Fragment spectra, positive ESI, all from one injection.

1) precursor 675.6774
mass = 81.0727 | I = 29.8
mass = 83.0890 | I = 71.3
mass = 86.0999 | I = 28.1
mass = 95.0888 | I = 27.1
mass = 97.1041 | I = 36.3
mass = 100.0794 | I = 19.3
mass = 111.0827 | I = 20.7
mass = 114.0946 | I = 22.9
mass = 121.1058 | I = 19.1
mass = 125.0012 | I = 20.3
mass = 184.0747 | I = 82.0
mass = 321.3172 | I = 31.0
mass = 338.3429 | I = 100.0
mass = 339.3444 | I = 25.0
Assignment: Possibly a dimer of the ion at 338.3429. Observed at 4.4 min.

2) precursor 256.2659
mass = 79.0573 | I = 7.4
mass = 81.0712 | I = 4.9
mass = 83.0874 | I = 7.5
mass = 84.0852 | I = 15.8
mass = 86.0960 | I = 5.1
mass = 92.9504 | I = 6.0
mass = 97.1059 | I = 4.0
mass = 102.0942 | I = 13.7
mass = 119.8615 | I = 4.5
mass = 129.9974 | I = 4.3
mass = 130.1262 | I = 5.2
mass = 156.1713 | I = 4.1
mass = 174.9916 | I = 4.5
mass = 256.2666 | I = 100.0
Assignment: Unknown. Observed at 3.9 min.

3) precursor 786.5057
mass = 79.0576 | I = 4.4
mass = 81.0723 | I = 4.8
mass = 83.0912 | I = 2.7
mass = 86.0992 | I = 21.2
mass = 91.0566 | I = 4.9
mass = 93.0721 | I = 6.9
mass = 98.9854 | I = 2.6
mass = 104.1095 | I = 4.0
mass = 107.0871 | I = 2.3
mass = 125.0025 | I = 16.5
mass = 184.0755 | I = 100.0
mass = 185.0777 | I = 7.2
mass = 236.2400 | I = 4.8 | ion = C16H30N+
mass = 645.4871 | I = 5.3
Assignment: Tentative composition C45H73NO8P+. Estimated probability 0.72. Observed at 4.6 min.

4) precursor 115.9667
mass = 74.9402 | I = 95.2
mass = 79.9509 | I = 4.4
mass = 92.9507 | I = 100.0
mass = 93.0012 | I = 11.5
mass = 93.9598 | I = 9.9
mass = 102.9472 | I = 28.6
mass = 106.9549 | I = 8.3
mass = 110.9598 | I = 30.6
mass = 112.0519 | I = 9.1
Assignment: Reads as inorganic or metal-containing ion. Estimated probability 0.80. Observed at 4.7 min.

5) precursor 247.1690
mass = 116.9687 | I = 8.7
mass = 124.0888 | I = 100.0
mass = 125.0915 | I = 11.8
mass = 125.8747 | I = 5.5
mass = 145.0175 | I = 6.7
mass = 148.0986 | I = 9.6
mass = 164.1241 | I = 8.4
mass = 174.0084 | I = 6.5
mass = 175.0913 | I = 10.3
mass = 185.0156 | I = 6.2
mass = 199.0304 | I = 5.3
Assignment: Tentative composition C16H23O2+. This scan alone may not settle the call. Estimated probability 0.81. Observed at 4.5 min.

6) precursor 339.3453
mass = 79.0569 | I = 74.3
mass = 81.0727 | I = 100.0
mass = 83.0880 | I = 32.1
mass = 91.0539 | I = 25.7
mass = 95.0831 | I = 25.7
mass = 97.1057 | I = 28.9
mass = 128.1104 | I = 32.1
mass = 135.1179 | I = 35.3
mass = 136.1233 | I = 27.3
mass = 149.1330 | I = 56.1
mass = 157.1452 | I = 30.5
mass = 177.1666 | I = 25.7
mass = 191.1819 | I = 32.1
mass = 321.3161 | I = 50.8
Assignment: Fragments with one fitting formula: 135.1179 C10H15+. Observed at 4.3 min.

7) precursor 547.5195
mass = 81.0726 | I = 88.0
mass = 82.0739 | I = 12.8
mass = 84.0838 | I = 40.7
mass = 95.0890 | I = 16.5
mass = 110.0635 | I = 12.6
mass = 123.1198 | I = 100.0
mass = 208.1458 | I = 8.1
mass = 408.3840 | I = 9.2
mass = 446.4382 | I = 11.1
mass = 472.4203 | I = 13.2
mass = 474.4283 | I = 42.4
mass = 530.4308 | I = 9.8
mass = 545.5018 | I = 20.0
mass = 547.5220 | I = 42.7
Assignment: Tentative composition C35H67N2O2+. Some main peaks are unassigned, so the spectrum may be mixed. Observed at 4.3 min.

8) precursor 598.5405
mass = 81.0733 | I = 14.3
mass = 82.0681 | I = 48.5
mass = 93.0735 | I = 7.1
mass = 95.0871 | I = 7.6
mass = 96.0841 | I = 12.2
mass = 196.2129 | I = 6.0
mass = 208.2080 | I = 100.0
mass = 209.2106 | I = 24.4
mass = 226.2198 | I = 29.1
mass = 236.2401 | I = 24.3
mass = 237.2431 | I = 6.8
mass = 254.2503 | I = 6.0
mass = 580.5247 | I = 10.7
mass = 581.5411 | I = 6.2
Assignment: A weak lead: Cer 36:1;O4, C36H71NO5, [M+H]+. Observed at 4.9 min.

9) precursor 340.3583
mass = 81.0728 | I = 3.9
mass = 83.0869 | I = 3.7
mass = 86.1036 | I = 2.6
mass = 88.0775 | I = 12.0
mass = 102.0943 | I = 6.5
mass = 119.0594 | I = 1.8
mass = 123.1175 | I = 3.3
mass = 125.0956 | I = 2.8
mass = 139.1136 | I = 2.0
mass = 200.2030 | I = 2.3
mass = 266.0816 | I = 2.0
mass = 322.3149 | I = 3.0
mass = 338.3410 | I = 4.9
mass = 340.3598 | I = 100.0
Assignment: Tentative composition C22H46NO+. This scan alone may not settle the call. Observed at 5.0 min.

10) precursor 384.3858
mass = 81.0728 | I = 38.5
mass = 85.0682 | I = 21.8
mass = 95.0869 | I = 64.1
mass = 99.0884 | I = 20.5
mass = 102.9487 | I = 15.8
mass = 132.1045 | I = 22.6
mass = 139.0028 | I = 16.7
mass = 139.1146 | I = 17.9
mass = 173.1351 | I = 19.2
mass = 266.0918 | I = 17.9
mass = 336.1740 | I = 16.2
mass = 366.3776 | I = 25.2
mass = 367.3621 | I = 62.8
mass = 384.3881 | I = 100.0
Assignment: Tentative composition C24H50NO2+. Some main peaks are unassigned, so the spectrum may be mixed. Observed at 4.5 min.

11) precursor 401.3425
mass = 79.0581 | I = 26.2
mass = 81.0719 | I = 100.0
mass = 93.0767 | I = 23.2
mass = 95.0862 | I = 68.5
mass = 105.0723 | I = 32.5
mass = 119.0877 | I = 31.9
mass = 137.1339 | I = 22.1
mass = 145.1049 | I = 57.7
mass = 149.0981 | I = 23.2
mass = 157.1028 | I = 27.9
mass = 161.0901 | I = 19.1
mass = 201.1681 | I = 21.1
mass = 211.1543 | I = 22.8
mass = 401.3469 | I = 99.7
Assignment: Fragments with one fitting formula: 137.1339 C10H17+, 95.0862 C7H11+. Observed at 4.0 min.

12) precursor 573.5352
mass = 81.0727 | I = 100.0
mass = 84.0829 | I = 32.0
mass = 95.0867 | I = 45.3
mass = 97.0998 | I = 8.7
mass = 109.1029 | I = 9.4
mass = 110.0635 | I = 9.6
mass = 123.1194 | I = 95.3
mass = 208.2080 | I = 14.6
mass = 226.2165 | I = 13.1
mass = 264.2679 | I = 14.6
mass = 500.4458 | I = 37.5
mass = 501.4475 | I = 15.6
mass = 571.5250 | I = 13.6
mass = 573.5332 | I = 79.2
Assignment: Fragments with one fitting formula: 109.1029 C8H13+, 97.0998 C7H13+, 95.0867 C7H11+. Observed at 4.6 min.

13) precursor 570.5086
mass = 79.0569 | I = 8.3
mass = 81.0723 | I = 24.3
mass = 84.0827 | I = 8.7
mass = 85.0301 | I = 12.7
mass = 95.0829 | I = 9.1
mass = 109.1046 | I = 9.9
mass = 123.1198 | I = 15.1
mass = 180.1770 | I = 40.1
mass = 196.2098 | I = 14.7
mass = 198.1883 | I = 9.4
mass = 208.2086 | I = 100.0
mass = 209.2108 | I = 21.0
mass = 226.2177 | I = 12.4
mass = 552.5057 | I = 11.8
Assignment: Tentative composition C34H68NO5+. Some main peaks are unassigned, so the spectrum may be mixed. Observed at 4.3 min.

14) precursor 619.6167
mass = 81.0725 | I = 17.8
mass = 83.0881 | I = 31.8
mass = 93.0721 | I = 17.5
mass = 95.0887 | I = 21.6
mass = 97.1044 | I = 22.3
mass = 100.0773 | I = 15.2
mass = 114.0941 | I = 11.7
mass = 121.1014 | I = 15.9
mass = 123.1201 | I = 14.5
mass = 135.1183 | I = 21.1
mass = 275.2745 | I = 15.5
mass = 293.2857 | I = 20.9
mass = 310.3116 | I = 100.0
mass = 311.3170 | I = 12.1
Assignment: Possibly a dimer of the ion at 310.3116. Fragments with one fitting formula: 135.1183 C10H15+, 100.0773 C5H10NO+. Observed at 3.9 min.

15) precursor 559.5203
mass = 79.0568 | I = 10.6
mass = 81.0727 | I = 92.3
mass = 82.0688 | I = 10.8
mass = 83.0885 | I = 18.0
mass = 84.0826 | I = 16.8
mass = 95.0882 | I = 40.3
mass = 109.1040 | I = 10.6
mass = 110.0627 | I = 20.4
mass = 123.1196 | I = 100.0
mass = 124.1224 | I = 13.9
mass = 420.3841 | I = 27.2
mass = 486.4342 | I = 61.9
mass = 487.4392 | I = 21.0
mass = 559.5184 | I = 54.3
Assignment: Tentative composition C36H67N2O2+. Another ion of the same compound would help confirm this. Some main peaks are unassigned, so the spectrum may be mixed. Observed at 4.4 min.

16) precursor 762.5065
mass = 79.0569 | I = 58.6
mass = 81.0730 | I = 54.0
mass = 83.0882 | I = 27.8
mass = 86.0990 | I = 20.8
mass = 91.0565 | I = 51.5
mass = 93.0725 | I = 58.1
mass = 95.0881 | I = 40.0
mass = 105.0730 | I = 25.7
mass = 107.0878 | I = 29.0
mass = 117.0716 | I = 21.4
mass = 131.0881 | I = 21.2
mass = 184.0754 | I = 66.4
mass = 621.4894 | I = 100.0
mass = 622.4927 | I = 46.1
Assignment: Ion formula C43H73NO8P+; adduct and structure open. Some main peaks are unassigned, so the spectrum may be mixed. Observed at 4.8 min.

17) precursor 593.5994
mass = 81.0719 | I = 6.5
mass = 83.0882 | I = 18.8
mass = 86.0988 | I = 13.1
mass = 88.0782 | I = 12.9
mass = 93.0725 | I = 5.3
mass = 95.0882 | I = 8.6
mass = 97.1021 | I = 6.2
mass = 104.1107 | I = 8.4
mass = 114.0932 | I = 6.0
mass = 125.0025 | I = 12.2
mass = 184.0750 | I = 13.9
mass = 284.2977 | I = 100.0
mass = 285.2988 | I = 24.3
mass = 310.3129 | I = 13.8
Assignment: Fragments with one fitting formula: 114.0932 C6H12NO+, 97.1021 C7H13+. Tentative formulas, best first: C38H77N2O2+ (score 0.28, explains 44%). Observed at 3.9 min.

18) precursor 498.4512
mass = 82.0680 | I = 24.4
mass = 93.0732 | I = 8.6
mass = 94.0682 | I = 10.4
mass = 95.0706 | I = 12.2
mass = 95.0888 | I = 16.2
mass = 96.0832 | I = 8.1
mass = 140.9854 | I = 8.9
mass = 184.0729 | I = 12.2
mass = 208.2069 | I = 28.2 | ion = C14H26N+
mass = 224.2450 | I = 33.5
mass = 236.2384 | I = 100.0 | ion = C16H30N+
mass = 255.2523 | I = 8.9
mass = 341.0406 | I = 8.9
mass = 462.4479 | I = 10.4
Assignment: Tentative composition C30H60NO4+. Estimated probability 0.89. Observed at 4.6 min.

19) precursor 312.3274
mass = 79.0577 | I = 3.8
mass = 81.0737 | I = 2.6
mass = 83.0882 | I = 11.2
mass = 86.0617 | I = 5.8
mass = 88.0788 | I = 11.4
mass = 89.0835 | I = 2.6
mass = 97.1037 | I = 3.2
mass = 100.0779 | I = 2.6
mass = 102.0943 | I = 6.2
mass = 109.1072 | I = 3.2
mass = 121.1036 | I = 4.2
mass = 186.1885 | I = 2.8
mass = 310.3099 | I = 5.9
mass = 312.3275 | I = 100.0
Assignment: Tentative composition C20H42NO+. Observed at 4.2 min.

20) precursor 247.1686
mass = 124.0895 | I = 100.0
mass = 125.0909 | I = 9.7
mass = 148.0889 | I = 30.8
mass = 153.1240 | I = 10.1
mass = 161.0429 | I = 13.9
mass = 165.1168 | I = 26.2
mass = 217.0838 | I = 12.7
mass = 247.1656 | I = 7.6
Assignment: Tentative composition C16H23O2+. This scan alone may not settle the call. Estimated probability 0.72. Observed at 4.0 min.

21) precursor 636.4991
mass = 81.0734 | I = 5.7
mass = 86.0985 | I = 37.3
mass = 87.1036 | I = 6.1
mass = 98.9846 | I = 8.4 | ion = H4O4P+
mass = 104.1092 | I = 33.7
mass = 109.1045 | I = 3.5
mass = 125.0027 | I = 32.6
mass = 143.0163 | I = 4.1
mass = 157.0737 | I = 3.9
mass = 181.0218 | I = 4.0
mass = 184.0760 | I = 100.0 | ion = C12H10NO+
mass = 185.0824 | I = 3.7
mass = 476.7714 | I = 4.3
mass = 636.4970 | I = 10.6 | ion = precursor
Assignment: A weak lead: LPC 26:0, C34H70NO7P, [M+H]+. Estimated probability 0.54. Observed at 4.7 min.

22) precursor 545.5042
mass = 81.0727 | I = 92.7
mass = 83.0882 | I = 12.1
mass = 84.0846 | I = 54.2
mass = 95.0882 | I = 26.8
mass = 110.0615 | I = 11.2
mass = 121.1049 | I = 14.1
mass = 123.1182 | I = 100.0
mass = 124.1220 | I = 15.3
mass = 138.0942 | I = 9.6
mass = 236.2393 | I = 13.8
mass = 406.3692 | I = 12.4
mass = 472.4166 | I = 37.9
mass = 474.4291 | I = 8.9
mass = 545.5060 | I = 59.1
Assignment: Fragments with one fitting formula: 123.1182 C9H15+, 110.0615 C6H8NO+. Observed at 4.1 min.

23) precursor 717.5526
mass = 81.0754 | I = 1.0
mass = 86.0988 | I = 24.5
mass = 87.1023 | I = 3.1
mass = 98.9874 | I = 1.4
mass = 104.1094 | I = 2.9
mass = 123.0825 | I = 1.2
mass = 125.0023 | I = 24.3
mass = 143.0150 | I = 2.3
mass = 184.0758 | I = 100.0 | ion = C12H10NO+
mass = 185.0787 | I = 6.8
mass = 186.0783 | I = 1.1
mass = 208.2100 | I = 1.3
mass = 250.2572 | I = 1.3
mass = 262.2610 | I = 1.0
Assignment: Tentative composition C39H78N2O7P+. Observed at 4.0 min.

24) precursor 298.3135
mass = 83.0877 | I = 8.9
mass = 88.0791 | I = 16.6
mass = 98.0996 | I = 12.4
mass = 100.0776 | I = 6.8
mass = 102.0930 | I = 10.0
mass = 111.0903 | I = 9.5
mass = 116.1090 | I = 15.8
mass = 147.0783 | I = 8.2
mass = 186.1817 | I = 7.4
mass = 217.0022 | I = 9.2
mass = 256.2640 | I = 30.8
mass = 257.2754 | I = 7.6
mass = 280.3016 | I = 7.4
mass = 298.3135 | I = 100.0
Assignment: Tentative composition C19H40NO+. This scan alone may not settle the call. Observed at 3.9 min.

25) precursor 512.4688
mass = 79.0583 | I = 25.9
mass = 81.0716 | I = 14.7 | ion = C6H9+
mass = 82.0689 | I = 22.5
mass = 91.0519 | I = 11.5
mass = 95.0878 | I = 11.2
mass = 96.0829 | I = 15.3
mass = 105.0496 | I = 9.2
mass = 236.2421 | I = 49.1
mass = 238.2547 | I = 25.0 | ion = C16H32N+
mass = 250.2546 | I = 100.0 | ion = C17H32N+
mass = 251.2541 | I = 12.8
mass = 264.2782 | I = 11.2
mass = 477.4506 | I = 10.6
mass = 494.4620 | I = 19.1 | ion = C31H60NO3+
Assignment: Tentative composition C31H62NO4+. Estimated probability 0.83. Observed at 4.9 min.

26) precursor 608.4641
mass = 86.0991 | I = 48.8
mass = 87.1025 | I = 3.2
mass = 97.1045 | I = 3.6
mass = 98.9870 | I = 6.8
mass = 104.1090 | I = 35.1
mass = 109.1041 | I = 5.2
mass = 121.1033 | I = 4.9
mass = 123.1223 | I = 5.2
mass = 125.0012 | I = 44.4 | ion = C2H6O4P+
mass = 184.0746 | I = 100.0
mass = 185.0802 | I = 7.2
mass = 258.1130 | I = 3.9
mass = 425.4048 | I = 3.7
mass = 608.4610 | I = 19.6 | ion = precursor
Assignment: Probably LPC 24:0, C32H66NO7P, as [M+H]+. Estimated probability 0.79. Observed at 4.6 min.

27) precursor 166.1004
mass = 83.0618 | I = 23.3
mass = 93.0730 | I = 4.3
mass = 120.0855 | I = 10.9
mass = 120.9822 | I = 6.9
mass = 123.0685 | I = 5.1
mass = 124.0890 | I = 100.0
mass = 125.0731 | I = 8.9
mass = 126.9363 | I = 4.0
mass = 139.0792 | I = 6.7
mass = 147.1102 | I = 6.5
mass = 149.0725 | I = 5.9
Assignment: Precursor loses C2H2O to 124.0890. Fragments with one fitting formula: 83.0618 C4H7N2+. Observed at 4.6 min.

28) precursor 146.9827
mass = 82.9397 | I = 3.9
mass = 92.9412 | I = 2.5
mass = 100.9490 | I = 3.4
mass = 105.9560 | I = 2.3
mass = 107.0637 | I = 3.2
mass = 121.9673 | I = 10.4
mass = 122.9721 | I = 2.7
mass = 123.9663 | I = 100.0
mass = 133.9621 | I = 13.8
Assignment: Reads as inorganic or metal-containing ion. Estimated probability 0.80. Observed at 4.2 min.

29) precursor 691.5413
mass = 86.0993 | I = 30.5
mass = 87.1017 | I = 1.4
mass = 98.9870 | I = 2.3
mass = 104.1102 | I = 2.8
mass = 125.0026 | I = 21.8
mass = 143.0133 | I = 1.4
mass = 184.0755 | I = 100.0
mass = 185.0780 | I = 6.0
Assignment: Tentative composition C37H76N2O7P+. Estimated probability 0.62. Observed at 3.9 min.

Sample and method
Species: Mus musculus
Acquired on: maXis
Study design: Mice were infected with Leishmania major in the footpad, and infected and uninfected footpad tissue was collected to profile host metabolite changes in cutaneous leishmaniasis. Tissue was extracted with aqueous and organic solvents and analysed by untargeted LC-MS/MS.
This injection: material: ear tissue
Project: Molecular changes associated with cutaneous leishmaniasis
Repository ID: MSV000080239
